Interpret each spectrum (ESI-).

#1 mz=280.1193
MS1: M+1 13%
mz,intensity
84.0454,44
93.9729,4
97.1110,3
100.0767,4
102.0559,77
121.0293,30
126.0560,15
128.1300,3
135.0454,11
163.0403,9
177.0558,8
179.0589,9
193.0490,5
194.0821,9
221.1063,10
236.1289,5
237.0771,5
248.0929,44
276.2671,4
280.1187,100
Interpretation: [M-H]- of C14H19NO5; a weak lead is COc1cc(CCC(=O)NCCCC(=O)O)ccc1O or something close to it. (p = 0.50). Elutes at 362 s. Energy setting: 30.
Chance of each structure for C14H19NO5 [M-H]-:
COc1cc(CCC(=O)NCCCC(=O)O)ccc1O (0.13)
COc1ccc(CCC(=O)NCCCC(=O)O)cc1O (in silico) (0.03)
none of these (0.84)
Peak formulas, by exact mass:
84.0454 C4H6NO- (C10H12O4 lost)
100.0767 C5H10NO- (C9H8O4 lost)
102.0559 C4H8NO2- (C10H10O3 lost)
121.0293 C7H5O2- (C7H13NO3 lost)
126.0560 C6H8NO2- (C8H10O3 lost)
135.0454 C8H7O2- (C6H11NO3 lost)
163.0403 C9H7O3- (C5H11NO2 lost)
177.0558 C10H9O3- (C4H9NO2 lost)
179.0589 C9H9NO3-•
194.0821 C10H12NO3- (C4H6O2 lost)
221.1063 C12H15NO3-•
236.1289 C13H18NO3- (CO2 lost)
237.0771 C12H13O5- (C2H5N lost)
248.0929 C13H14NO4- (CH4O lost)
280.1187 precursor

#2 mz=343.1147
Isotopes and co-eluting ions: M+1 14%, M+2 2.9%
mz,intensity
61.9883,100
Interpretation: Tentative composition C14H19N2O8-. (p = 0.85). Elutes at 367 s. Energy setting: 30.

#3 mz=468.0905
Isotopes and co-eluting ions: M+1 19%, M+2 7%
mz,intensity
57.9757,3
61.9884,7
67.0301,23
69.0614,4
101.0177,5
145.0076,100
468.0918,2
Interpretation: Formula candidates: C19H22N3O7S2- (score 0.89, explains 81%). Top candidate: [M-H]- of C19H23N3O7S2. Assuming C19H22N3O7S2-: main product ions: 145.0076 C4H5N2O2S-, 101.0177 C3H5N2S-, 67.0301 C3H3N2-. Elutes at 359 s. Energy setting: 30.

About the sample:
Instrument: Thermo Scientific Q Exactive Plus
